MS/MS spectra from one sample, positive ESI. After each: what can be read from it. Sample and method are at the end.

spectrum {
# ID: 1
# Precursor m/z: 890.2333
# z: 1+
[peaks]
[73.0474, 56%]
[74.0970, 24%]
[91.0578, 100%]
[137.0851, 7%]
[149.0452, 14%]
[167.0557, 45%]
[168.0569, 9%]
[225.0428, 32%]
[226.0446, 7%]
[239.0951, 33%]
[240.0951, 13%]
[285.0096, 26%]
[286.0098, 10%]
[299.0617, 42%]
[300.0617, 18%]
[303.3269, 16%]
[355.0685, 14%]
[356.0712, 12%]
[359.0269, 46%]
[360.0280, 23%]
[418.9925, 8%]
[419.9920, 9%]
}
Likely siloxane background ion. Eluted at 711 s.

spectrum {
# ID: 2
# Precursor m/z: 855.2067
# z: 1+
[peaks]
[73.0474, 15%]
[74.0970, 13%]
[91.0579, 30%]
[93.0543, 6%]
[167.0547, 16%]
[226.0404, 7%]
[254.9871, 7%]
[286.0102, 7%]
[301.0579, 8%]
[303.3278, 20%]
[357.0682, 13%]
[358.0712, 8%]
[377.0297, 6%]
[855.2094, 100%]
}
Low-mass fragments fit 93.0543 C3H9O3+, 74.0970 C4H12N+. Eluted at 723 s.

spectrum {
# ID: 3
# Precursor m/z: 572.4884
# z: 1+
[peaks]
[57.0706, 12%] <C4H9+>
[74.0970, 100%]
[95.0854, 6%] <C7H11+>
[216.8482, 32%]
[221.2160, 5%]
[303.3393, 6%]
[419.3842, 8%]
}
Best ion formula, uncertain: C33H66NO6+. Eluted at 759 s.

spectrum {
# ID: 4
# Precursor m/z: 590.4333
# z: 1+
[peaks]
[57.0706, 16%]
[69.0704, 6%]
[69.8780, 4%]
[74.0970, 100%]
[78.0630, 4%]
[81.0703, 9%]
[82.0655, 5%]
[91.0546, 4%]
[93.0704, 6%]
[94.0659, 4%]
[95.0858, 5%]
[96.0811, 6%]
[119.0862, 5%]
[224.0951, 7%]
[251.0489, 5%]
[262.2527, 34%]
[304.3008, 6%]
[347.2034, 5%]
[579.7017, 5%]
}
Formula candidates: C35H61NO4P+ 0.23. Low-mass fragments fit 96.0811 C6H10N+, 95.0858 C7H11+, 93.0704 C7H9+, 81.0703 C6H9+, 74.0970 C4H12N+, 69.0704 C5H9+, 57.0706 C4H9+. Eluted at 759 s.

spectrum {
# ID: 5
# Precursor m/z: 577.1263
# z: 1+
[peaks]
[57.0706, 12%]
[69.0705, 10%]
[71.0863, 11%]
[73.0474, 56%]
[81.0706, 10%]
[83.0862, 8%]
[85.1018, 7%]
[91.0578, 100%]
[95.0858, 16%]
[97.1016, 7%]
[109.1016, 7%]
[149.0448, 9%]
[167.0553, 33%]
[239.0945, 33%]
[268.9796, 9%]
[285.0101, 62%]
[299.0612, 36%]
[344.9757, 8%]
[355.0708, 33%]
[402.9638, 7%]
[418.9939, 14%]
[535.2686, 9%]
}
Likely siloxane background ion. Eluted at 767 s.

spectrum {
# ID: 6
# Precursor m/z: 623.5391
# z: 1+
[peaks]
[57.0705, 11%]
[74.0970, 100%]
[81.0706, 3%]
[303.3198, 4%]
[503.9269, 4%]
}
Low-mass fragments fit 74.0970 C4H12N+, 57.0705 C4H9+. Eluted at 785 s.

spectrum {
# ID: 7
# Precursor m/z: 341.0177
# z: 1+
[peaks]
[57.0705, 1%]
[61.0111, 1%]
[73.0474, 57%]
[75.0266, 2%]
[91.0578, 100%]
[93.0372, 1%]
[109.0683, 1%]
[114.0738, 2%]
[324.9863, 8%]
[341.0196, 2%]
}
Likely metal adduct ion. Eluted at 803 s.

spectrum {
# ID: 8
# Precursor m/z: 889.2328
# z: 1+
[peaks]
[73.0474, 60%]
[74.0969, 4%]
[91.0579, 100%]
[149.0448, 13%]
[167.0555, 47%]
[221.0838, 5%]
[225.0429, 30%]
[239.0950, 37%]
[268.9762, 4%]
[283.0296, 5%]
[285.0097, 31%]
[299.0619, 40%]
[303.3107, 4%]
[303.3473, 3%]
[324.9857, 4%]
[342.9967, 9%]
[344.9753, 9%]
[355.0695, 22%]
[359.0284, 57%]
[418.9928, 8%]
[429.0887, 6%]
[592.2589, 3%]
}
Likely siloxane background ion. Eluted at 832 s.

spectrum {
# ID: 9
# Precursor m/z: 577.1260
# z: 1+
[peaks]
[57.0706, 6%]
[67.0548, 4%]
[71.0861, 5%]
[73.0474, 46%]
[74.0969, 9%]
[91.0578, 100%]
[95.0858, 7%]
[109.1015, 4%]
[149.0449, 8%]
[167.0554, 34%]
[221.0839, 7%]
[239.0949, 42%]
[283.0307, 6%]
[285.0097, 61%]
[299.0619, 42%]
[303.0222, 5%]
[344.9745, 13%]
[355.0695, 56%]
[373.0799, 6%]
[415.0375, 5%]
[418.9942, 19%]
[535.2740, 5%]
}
Likely siloxane background ion. Eluted at 838 s.

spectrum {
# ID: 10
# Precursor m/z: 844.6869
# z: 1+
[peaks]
[60.0451, 100%] <C2H6NO+>
[67.0546, 18%] <C5H7+>
[69.0702, 9%] <C5H9+>
[74.0970, 28%] <C4H12N+>
[81.0702, 18%] <C6H9+>
[83.0860, 8%] <C6H11+>
[93.0700, 8%] <C7H9+>
[95.0858, 19%] <C7H11+>
[97.1013, 8%] <C7H13+>
[109.1012, 12%] <C8H13+>
[115.1316, 7%]
[121.1012, 9%] <C9H13+>
[262.2528, 58%] <C18H32N+>
[263.2377, 9%] <C18H31O+>
[264.2670, 8%]
[280.2633, 49%] <C18H34NO+>
[282.2788, 19%] <C18H36NO+>
[298.2736, 25%] <C18H36NO2+>
[384.3828, 9%]
[628.6049, 8%]
[646.6129, 17%] <C42H80NO3+ (C6H14O7 lost)>
[664.6209, 77%]
}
A weak lead: HexCer 42:1;O4, C48H93NO10, [M+H]+. Eluted at 863 s.

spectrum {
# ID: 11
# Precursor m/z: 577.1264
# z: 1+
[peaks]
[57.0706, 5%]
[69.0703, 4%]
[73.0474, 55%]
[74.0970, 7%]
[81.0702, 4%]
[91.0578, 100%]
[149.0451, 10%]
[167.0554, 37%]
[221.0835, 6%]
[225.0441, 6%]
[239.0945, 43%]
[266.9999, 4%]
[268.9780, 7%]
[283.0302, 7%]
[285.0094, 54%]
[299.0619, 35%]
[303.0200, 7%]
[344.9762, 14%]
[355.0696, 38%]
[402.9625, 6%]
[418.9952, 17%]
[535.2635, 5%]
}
Likely siloxane background ion. Eluted at 868 s.

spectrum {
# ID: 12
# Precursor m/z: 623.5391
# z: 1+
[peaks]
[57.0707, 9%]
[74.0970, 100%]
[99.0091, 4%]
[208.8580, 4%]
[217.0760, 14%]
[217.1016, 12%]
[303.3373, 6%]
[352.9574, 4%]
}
Low-mass fragments fit 74.0970 C4H12N+, 57.0707 C4H9+. Eluted at 901 s.

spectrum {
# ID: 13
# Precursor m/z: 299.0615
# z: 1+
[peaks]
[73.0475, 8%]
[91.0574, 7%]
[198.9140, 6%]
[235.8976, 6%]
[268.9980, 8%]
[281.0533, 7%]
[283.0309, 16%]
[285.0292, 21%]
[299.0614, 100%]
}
Likely metal adduct ion. Eluted at 914 s.

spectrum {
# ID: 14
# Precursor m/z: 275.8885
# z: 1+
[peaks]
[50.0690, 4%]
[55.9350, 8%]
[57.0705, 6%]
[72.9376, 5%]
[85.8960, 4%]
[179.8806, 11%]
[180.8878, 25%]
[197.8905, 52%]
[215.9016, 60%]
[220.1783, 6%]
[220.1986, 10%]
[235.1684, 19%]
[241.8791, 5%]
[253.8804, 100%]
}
Likely inorganic or metal-containing ion. Eluted at 957 s.

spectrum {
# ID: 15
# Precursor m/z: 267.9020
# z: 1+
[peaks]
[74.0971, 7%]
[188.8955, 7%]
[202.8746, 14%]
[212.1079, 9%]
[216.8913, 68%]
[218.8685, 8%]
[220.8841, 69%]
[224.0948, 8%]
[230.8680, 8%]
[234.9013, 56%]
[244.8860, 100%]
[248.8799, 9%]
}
Likely inorganic or metal-containing ion. Eluted at 957 s.

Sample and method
Mass spectrometer: Q Exactive HF
Study design: A panel of cyanobacterial strains was grown and sampled as culture supernatant (solid-phase extracted) and as cell pellet extract for non-targeted LC-MS/MS metabolomics. The study supports a native metabolomics screen for chymotrypsin-binding protease inhibitors. Blanks, a medium control and a QC are included.
Run type: pooled QC
Method: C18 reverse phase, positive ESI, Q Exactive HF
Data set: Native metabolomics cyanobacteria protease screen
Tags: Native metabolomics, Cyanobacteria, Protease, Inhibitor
